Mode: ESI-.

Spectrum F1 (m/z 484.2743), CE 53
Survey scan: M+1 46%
S (> 40 %): 79.9578 / 484.2748 [precursor]
M (10–40 %): 80.9659 [HO3S-] / 91.9915 / 106.9827 / 428.3778
W (≤ 10 %): 294.2942
What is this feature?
Likely CC(CC(=O)NCCS(=O)(=O)O)C1CCC2C3C(O)CC4CC(O)CCC4(C)C3CCC12C or a close isomer (C25H43NO6S, [M-H]-). Eluted at 4.6 min.
Possible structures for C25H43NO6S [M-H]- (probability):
0.08 CC(CC(=O)NCCS(=O)(=O)O)C1CCC2C3C(O)CC4CC(O)CCC4(C)C3CCC12C
0.07 CC12CCC(O)CC1CCC1C2CC(O)C2(C)C(CCCC(=O)NCCS(=O)(=O)O)CCC12
0.04 CC(CC(=O)NCCS(=O)(=O)O)C1CCC2C1C(C)CC1C2C(O)CC2CC(O)CCC21C
0.03 CC12CCCCC1CC(O)C1C2CC(O)C2(C)C(CCCC(=O)NCCS(=O)(=O)O)CCC12
0.78 none of these

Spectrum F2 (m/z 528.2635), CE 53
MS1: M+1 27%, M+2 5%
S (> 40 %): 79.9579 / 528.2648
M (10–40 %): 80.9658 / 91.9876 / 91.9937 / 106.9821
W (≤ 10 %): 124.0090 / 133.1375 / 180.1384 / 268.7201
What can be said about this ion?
Formula candidates: C26H42NO8S- (43% of fragment height). Eluted at 4.6 min.

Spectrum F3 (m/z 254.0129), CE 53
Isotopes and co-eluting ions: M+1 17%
S (> 40 %): 79.9577 / 130.0680
M (10–40 %): 60.0470 / 60.0842 / 61.9885 / 80.9658 [HO3S- loss of C10H7NO2] / 91.9924 / 254.0143 [precursor]
Which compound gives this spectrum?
Ion formula probably C10H8NO5S-. The call may need more than this one scan. Eluted at 6.3 min.

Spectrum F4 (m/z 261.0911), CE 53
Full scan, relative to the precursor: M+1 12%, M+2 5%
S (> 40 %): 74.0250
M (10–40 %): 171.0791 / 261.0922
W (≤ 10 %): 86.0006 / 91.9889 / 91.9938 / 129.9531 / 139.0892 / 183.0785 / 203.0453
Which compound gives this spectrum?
Fragments with one fitting formula: 74.0250 C2H4NO2-. Possible markers: 74.0250 (glycinate). Formula candidates: C10H17N2O4S- (50% of fragment height). Eluted at 1.6 min.

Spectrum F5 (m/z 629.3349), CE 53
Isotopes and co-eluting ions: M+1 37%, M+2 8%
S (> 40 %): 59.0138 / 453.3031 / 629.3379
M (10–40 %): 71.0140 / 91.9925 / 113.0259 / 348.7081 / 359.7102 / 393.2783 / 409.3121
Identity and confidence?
Mass differences fit C6H8O6 to 453.3031. Fragments with one fitting formula: 71.0140 C3H3O2-, 59.0138 C2H3O2-. Eluted at 1.8 min.

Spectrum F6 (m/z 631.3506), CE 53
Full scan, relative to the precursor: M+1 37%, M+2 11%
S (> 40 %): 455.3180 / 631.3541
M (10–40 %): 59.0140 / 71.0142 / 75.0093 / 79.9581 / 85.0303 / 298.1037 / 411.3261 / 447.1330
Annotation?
Mass differences fit C6H8O6 to 455.3180. Fragments with one fitting formula: 75.0093 C2H3O3-, 71.0142 C3H3O2-, 59.0140 C2H3O2-. Eluted at 2.2 min.

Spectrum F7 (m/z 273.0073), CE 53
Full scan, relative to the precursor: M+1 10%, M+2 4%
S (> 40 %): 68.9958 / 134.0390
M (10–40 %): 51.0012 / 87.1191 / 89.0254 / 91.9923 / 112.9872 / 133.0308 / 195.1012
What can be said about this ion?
The ion is C10H9O7S-. This scan alone may not settle the call. Some main peaks are unassigned, so the spectrum may be mixed. Eluted at 3.0 min.

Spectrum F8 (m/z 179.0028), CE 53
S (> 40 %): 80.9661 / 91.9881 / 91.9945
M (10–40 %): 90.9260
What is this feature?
Likely inorganic or metal-containing ion. This scan alone may not settle the call. Eluted at 6.8 min.

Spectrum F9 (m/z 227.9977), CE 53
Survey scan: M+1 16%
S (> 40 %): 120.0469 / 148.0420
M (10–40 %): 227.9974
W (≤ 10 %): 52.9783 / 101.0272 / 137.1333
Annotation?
Mass differences fit SO3 to 148.0420. Eluted at 1.7 min.

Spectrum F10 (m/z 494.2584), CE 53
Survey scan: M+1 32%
S (> 40 %): 79.9579 / 494.2591 [precursor]
M (10–40 %): 91.9919
W (≤ 10 %): 80.9658 [HO3S-] / 106.9822 / 124.0091 / 137.1378
Identity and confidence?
C26H40NO6S-; most likely C26H41NO6S as [M-H]-. No structure assigned. Class: Steroids and steroid derivatives. Eluted at 4.6 min.
Possible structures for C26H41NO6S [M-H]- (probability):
0.06 CC(=CCC(=O)NCCS(=O)(=O)O)C1CCC2C3C(O)CC4CC(=O)CCC4(C)C3CCC12C
0.04 CC(CCC(=O)NCCS(=O)(=O)O)C1CCC2C3C=CC4CC(=O)CCC4(C)C3CC(O)C12C (in silico)
0.90 none of these

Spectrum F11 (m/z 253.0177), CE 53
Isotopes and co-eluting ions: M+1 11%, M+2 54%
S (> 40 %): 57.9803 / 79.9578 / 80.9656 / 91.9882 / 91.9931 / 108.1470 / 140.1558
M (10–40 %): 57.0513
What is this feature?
C11H9O5S-; most likely C11H10O5S as [M-H]-. No structure assigned. Some main peaks are unassigned, so the spectrum may be mixed. Eluted at 2.4 min.

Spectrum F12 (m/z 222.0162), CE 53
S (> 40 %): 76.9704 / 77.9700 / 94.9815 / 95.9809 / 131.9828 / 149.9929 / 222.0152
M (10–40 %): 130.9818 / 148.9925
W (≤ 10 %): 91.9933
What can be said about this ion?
Likely inorganic or metal-containing ion. Eluted at 2.0 min.

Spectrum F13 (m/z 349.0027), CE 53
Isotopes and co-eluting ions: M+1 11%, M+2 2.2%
S (> 40 %): 79.9578 / 80.9656 [HO3S-] / 269.0462 [C15H9O5- loss of SO3]
M (10–40 %): 63.0241 [C5H3-] / 65.0033 [C4HO-] / 91.9890 / 91.9944 / 132.0233 / 133.0305 [C8H5O2-] / 349.0052 [precursor]
What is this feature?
Ion formula probably C15H9O8S-. The call may need more than this one scan. Eluted at 1.6 min.

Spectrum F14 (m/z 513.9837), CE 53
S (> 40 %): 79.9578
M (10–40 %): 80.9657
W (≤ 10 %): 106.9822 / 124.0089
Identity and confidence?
Likely inorganic or metal-containing ion. The spectrum may be mixed. Eluted at 6.0 min.

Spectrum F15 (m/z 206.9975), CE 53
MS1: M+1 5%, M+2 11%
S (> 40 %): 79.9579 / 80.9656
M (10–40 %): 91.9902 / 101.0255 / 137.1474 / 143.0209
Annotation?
Formula candidates: C6H7O6S- (64% of fragment height). Eluted at 2.8 min.

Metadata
Species: Mus musculus
Instrument: Thermo Q Exactive Orbitrap
Preparation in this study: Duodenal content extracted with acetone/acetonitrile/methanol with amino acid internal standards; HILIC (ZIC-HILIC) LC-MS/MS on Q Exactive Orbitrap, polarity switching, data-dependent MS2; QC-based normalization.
Material: duodenum intestinal content
Run details: chromatography: HILIC; Merck SeQuant ZIC-HILIC (150 x 2.1 mm, 5 µm)
Dataset: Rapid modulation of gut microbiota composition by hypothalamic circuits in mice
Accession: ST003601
